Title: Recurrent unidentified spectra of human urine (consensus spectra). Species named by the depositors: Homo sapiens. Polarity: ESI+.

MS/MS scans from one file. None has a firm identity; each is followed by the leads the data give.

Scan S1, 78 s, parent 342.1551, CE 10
strong (>30%): 342.155 [C16H24NO7+ (precursor)]
medium (5-30%): 166.123 [C10H16NO+]
weak (<5%): 211.144 166.073 135.081 [C9H11O+]
What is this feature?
Tentative composition C16H24NO7+. Confidence 0.77.

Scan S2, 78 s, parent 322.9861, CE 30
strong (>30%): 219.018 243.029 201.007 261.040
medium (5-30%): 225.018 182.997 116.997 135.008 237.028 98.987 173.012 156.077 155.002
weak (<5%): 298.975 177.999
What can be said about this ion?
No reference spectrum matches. No confident formula. Mass differences fit SO3 to 243.029.

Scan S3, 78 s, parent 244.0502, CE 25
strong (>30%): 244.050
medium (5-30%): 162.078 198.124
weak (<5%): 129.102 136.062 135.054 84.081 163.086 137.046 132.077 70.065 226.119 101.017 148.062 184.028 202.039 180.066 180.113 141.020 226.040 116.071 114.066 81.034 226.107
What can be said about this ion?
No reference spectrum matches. No confident formula. By mass alone: 162.078 C7H8N5+, 148.062 C6H6N5+, 137.046 C5H5N4O+, 136.062 C5H6N5+, 116.071 C5H10NO2+, 114.066 C4H8N3O+, 84.081 C5H10N+, 81.034 C5H5O+, 70.065 C4H8N+. Commonly read as 136.062 (protonated adenine), 84.081 (lysine or pipecolate immonium), though other structures fit.

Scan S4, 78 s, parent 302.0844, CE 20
strong (>30%): 170.043 [C5H9NNaO4+] 302.085 [C10H17NNaO8+ (precursor)]
medium (5-30%): 153.030 170.055 152.032 [C5H7NNaO3+]
weak (<5%): 173.042 [C5H10NaO5+]
Identity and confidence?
C10H17NNaO8+; most likely C10H17NO8 as [M+Na]+. No structure assigned. Confidence 0.81.
Possible structures for C10H17NO8 [M+Na]+ (probability): 0.14 CC(=O)NC(COC1OCC(O)C(O)C1O)C(=O)O (in silico); 0.86 something else

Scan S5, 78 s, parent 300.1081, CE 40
strong (>30%): 124.076 [C7H10NO+]
Identity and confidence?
C13H18NO7+; most likely C13H17NO7 as [M+H]+. No structure assigned. Confidence 0.76.

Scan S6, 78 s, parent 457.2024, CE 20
strong (>30%): 240.096 [C8H15N3NaO4+]
medium (5-30%): 229.155 [C11H21N2O3+]
Which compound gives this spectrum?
Tentative composition C16H30N6NaO8+. This ion alone may not settle the call. Confidence 0.74.

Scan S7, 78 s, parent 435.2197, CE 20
strong (>30%): 201.087 [C8H13N2O4+] 218.114 [C8H16N3O4+]
medium (5-30%): 157.097 [C7H13N2O2+] 115.087 [C5H11N2O+] 159.077 [C6H11N2O3+] 70.065 [C4H8N+]
Which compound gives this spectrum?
Tentative composition C16H31N6O8+. This scan alone may not settle the call. Confidence 0.74.

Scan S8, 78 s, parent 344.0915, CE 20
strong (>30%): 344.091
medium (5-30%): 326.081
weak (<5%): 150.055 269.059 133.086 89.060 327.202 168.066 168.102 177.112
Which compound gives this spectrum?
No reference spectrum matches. Tentative formulas, best first: C13H18N3O6S+ (91% of fragment height). If right, neutral C13H17N3O6S, [M+H]+. If C13H18N3O6S+: main product ions: 326.081 C13H16N3O5S+, 269.059 C11H13N2O4S+, 168.102 C9H14NO2+, 168.066 C8H10NO3+, 150.055 C8H8NO2+, 133.086 C6H13O3+, 89.060 C4H9O2+. Mass differences fit H2O to 326.081, C2H5NO2 to 269.059.

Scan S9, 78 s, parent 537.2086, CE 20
strong (>30%): 361.177 [C19H25N2O5+]
medium (5-30%): 537.209 [C25H33N2O11+ (precursor)]
Which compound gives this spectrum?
Tentative composition C25H33N2O11+. Confidence 0.64.

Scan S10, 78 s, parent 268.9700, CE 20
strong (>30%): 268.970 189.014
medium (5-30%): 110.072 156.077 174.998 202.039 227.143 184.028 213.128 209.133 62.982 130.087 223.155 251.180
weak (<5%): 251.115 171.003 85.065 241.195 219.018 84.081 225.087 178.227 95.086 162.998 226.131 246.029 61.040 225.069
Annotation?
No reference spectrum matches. No confident formula. Mass differences fit SO3 to 189.014.

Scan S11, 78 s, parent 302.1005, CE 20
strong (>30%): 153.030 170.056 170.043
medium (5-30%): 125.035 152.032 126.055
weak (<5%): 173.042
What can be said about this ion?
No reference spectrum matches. No confident formula. By mass alone: 170.056 C6H8N3O3+, 153.030 C6H5N2O3+, 126.055 C6H8NO2+, 125.035 C5H5N2O2+.

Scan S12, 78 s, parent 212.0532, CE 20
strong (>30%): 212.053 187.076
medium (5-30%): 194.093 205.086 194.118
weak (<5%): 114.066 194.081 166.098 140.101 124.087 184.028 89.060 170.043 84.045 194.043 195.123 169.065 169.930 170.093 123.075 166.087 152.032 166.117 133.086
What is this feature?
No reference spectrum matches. No confident formula. By mass alone: 89.060 C4H9O2+, 84.045 C4H6NO+.

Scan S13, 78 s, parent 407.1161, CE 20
strong (>30%): 407.116 [C14H24NaO12+ (precursor)] 231.084 [C8H16NaO6+]
medium (5-30%): 327.039 345.049
weak (<5%): 298.974
What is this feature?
Tentative composition C14H24NaO12+. Confidence 0.70.

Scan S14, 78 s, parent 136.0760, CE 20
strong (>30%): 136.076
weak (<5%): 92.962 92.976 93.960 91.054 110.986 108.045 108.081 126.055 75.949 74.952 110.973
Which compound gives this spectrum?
Tentative composition C8H10NO+.

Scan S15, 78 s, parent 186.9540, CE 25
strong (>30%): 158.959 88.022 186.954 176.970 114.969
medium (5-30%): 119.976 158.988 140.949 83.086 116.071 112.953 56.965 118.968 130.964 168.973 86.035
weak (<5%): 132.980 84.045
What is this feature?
Reads as inorganic or metal-containing ion. Confidence 0.65.

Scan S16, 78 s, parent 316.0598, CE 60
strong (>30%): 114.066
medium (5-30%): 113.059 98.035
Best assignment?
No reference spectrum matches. Tentative formulas, best first: C11H14N3O6S+ (100% of fragment height); C14H11ClN5O2+ (100% of fragment height). If right, neutral C11H13N3O6S, [M+H]+. If C11H14N3O6S+: peaks explained: 114.066 C4H8N3O+, 98.035 C3H4N3O+.

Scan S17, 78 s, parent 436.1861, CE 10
strong (>30%): 436.186 [C16H30N5O7S+ (precursor)]
weak (<5%): 246.145 [C10H20N3O4+] 305.091 419.160 [C16H27N4O7S+ (NH3 lost)] 376.091 274.092 [C11H16NO7+] 418.176 [C16H28N5O6S+ (H2O lost)] 317.195 199.082 394.102 191.048
Which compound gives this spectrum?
C16H30N5O7S+; most likely C16H29N5O7S as [M+H]+. No structure assigned. This scan alone may not settle the call. Confidence 0.93.

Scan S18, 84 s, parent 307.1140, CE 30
strong (>30%): 72.045 [C3H6NO+] 115.087 [C5H11N2O+]
medium (5-30%): 186.022 133.097 [C5H13N2O2+] 170.997 158.997 236.077 [C8H14NO7+ (C3H5NO lost)] 201.007 219.018 116.986 114.066 98.976 265.060 62.060 [C2H8NO+] 191.023 159.008 233.034
weak (<5%): 189.007 134.997 132.970 185.023 85.029 [C4H5O2+] 128.986 223.071 [C10H11N2O4+ (CH8O4 lost)] 84.960 173.012 215.023 143.002
What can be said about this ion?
C11H19N2O8+; most likely C11H18N2O8 as [M+H]+. No structure assigned. Confidence 0.76.

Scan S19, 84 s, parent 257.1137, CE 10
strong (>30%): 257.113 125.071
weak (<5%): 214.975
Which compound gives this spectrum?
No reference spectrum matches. Tentative formulas, best first: C11H17N2O5+ (44% of fragment height). If right, neutral C11H16N2O5, [M+H]+. Mass differences fit C5H8O4 to 125.071. By mass alone: 125.071 C6H9N2O+.
